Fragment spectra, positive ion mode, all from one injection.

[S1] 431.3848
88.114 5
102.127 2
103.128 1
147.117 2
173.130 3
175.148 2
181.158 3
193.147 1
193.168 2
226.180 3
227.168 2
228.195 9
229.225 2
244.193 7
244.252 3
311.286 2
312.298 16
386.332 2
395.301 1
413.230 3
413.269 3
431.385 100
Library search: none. Formula: undetermined. Small ions: 147.117 C11H15+, 102.127 C6H16N+. It comes off at 3.3 min.

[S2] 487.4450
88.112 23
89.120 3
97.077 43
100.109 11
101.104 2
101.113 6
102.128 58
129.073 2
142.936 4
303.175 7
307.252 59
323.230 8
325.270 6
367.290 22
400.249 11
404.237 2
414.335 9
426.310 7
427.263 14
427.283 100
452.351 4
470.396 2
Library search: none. Formula: undetermined. Small ions: 102.128 C6H16N+, 97.077 C5H9N2+, 88.112 C5H14N+. It comes off at 3.3 min.

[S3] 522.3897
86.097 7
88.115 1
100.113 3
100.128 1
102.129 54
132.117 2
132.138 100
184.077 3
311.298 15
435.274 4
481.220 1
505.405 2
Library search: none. Formula: undetermined. Small ions: 132.138 C7H18NO+, 86.097 C5H12N+. It comes off at 3.3 min.

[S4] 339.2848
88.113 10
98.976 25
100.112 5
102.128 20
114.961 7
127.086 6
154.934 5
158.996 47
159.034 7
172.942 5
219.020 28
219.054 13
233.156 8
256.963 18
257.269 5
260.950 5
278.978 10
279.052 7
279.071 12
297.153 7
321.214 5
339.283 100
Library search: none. Formula: undetermined. Small ions: 102.128 C6H16N+, 100.112 C6H14N+, 88.113 C5H14N+. It comes off at 3.4 min.

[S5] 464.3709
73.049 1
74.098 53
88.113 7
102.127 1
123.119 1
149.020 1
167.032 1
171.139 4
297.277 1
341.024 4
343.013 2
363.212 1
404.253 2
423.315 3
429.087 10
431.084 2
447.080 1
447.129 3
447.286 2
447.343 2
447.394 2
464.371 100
Ion formula probably C28H50NO4+. This scan alone may not settle the call. It comes off at 3.4 min.

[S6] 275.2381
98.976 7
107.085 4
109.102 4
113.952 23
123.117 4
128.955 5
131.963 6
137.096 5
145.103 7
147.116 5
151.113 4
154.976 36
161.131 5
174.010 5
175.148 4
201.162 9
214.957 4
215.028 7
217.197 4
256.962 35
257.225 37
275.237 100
Ion formula probably C19H31O+. It comes off at 3.5 min.

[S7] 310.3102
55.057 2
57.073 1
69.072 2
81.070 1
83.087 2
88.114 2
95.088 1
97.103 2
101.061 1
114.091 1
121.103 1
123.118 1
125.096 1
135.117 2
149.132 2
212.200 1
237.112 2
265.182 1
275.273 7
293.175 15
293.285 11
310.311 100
Ion formula probably C20H40NO+. This scan alone may not settle the call. It comes off at 3.6 min.

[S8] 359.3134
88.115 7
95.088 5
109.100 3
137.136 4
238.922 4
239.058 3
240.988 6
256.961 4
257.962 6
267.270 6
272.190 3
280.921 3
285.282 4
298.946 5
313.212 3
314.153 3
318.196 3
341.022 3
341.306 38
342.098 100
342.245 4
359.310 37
Fragments: 341.306 C21H41O3+, 267.270 C18H35O+. The ion is C21H43O4+. It comes off at 3.6 min.

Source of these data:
Organism or sample type: Mus musculus
Sample: enos background: +/+; material: retina; genotype: db/db; health: diabetic
Dataset: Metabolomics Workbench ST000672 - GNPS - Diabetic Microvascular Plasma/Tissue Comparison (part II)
